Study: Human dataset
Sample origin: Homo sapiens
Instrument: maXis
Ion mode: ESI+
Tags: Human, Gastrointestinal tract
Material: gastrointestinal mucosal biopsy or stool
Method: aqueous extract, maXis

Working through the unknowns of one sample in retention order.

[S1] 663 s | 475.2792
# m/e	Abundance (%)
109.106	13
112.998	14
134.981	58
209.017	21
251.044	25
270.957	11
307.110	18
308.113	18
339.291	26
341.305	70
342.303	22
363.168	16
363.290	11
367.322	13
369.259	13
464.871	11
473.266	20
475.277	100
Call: Tentative composition C22H45NaO7P+. A better scan would help confirm this.

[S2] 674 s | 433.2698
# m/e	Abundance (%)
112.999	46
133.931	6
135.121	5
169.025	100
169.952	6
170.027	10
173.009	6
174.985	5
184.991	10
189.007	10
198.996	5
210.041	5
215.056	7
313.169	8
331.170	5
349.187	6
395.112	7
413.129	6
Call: Tentative composition C22H42O6P+. A better scan would help confirm this.
Possible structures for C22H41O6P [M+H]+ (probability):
  CCCCCCCCC=CCCCCCCCC(=O)OCC1COP(=O)(OC)O1 17%
  other 83%
Assigned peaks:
  169.025 C4H10O5P+
  112.999 CH6O4P+

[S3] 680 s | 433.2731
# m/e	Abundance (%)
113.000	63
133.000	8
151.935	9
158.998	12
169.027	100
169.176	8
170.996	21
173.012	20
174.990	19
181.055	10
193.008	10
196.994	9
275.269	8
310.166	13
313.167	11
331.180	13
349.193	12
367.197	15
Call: Tentative composition C22H42O6P+. A better scan would help confirm this.

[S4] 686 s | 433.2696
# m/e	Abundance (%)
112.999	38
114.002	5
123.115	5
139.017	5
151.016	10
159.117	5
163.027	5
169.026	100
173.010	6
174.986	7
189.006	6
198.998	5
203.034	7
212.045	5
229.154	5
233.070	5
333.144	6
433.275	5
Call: Tentative composition C22H42O6P+. A better scan would help confirm this.
Assigned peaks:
  333.144 C15H26O6P+ (C7H16 lost)
  169.026 C4H10O5P+
  159.117 C12H15+
  112.999 CH6O4P+

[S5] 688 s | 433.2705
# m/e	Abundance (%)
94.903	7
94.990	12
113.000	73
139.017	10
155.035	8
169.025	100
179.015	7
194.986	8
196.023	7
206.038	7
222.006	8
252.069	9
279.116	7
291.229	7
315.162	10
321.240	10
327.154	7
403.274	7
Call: Tentative composition C22H42O6P+.
Assigned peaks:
  321.240 C20H33O3+ (C2H9O3P lost)
  291.229 C19H31O2+ (C3H11O4P lost)
  169.025 C4H10O5P+
  113.000 CH6O4P+

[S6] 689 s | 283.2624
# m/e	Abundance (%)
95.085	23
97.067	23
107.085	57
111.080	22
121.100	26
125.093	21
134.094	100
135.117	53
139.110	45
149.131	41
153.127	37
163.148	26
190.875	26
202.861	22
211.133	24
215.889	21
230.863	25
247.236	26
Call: Tentative composition C18H35O2+.

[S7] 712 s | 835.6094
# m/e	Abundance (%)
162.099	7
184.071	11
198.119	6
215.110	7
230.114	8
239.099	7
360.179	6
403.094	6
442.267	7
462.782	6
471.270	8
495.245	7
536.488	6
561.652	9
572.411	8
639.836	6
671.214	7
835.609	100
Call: Tentative composition C48H85NO8P+. The selected precursor is its M+1 isotope peak.

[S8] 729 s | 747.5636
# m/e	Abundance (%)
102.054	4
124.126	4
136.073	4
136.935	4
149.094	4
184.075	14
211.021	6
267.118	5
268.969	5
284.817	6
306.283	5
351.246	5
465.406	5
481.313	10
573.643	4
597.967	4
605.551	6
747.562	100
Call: Tentative composition C40H80N2O8P+. A better scan would help confirm this.

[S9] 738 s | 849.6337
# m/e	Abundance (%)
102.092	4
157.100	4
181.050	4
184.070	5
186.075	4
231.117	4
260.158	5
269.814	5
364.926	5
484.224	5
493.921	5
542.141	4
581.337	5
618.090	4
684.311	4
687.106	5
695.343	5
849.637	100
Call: Tentative composition C45H90N2O10P+. This ion alone may not settle the call.

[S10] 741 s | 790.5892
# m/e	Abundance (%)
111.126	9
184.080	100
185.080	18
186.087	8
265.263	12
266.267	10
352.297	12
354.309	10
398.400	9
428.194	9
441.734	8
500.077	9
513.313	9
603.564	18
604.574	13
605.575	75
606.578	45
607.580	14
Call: Tentative composition C43H85NO9P+. A better scan would help confirm this.
Assigned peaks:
  606.578 C39H76NO3+ (C4H9O6P lost)
  604.574 C36H79NO3P+ (C7H6O6 lost)
  513.313 C24H50O9P+
  398.400 C25H52NO2+
  184.080 C5H14NO6+

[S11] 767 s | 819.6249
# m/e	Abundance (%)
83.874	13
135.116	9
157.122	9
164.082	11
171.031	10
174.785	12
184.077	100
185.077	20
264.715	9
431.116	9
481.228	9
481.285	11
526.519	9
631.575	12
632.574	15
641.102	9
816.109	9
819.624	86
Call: A weak lead: PC 36:2;O, C44H84NO9P, [M+NH4]+. A better scan would help confirm this.
Assigned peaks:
  819.624 precursor
  526.519 C33H68NO3+
  481.228 C20H38N2O9P+
  157.122 C9H17O2+
  135.116 C10H15+

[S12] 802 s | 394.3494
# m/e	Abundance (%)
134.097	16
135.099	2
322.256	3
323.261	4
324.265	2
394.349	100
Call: Small ions: 134.097 C9H12N+. Ranked ion formulas (unconfirmed): C25H48NS+ (65% of fragment height). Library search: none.

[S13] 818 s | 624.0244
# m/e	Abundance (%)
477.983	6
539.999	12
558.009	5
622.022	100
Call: Reads as inorganic or metal-containing ion. A better scan would help confirm this.

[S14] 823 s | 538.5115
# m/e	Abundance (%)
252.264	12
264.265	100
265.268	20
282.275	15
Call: Ranked ion formulas (unconfirmed): C36H64N3+ (38% of fragment height). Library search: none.

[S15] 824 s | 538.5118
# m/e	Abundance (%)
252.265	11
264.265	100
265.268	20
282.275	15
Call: Ranked ion formulas (unconfirmed): C36H64N3+ (37% of fragment height). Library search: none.

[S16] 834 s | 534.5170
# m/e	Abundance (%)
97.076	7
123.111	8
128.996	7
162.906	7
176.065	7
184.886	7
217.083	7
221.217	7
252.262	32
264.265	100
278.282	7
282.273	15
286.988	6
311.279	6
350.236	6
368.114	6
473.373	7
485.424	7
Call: Small ions: 97.076 C5H9N2+. No formula scored well. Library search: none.

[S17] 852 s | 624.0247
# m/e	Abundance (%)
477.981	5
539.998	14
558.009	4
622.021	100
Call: Reads as inorganic or metal-containing ion. A better scan would help confirm this.

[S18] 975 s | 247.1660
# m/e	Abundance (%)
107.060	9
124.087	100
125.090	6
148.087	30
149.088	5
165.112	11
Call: Tentative composition C12H19N6+.
Assigned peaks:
  165.112 C8H13N4+ (C4H6N2 lost)
  148.087 C8H10N3+ (C4H9N3 lost)
  124.087 C6H10N3+ (C6H9N3 lost)
  107.060 C6H7N2+ (C6H12N4 lost)

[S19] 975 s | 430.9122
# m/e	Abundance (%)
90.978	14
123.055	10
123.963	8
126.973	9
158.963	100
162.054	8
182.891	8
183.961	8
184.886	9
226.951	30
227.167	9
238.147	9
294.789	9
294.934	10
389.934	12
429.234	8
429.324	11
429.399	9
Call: Reads as inorganic or metal-containing ion. A better scan would help confirm this.

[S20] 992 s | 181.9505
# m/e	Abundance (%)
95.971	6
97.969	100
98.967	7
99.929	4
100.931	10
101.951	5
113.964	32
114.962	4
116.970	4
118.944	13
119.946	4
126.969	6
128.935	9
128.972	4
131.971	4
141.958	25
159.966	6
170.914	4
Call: Reads as inorganic or metal-containing ion.

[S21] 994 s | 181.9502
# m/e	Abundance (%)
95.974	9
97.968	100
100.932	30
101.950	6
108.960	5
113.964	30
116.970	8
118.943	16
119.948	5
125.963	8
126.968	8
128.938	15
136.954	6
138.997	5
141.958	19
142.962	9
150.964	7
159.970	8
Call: Reads as inorganic or metal-containing ion.

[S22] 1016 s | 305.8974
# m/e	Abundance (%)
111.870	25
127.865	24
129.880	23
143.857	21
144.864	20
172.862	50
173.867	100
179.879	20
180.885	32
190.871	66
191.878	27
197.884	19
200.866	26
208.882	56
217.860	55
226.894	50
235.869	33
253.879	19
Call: Reads as inorganic or metal-containing ion.

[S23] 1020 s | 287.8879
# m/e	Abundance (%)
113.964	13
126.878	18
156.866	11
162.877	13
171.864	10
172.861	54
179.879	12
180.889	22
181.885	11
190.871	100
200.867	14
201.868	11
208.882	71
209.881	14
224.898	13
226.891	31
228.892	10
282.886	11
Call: Reads as inorganic or metal-containing ion. A better scan would help confirm this.
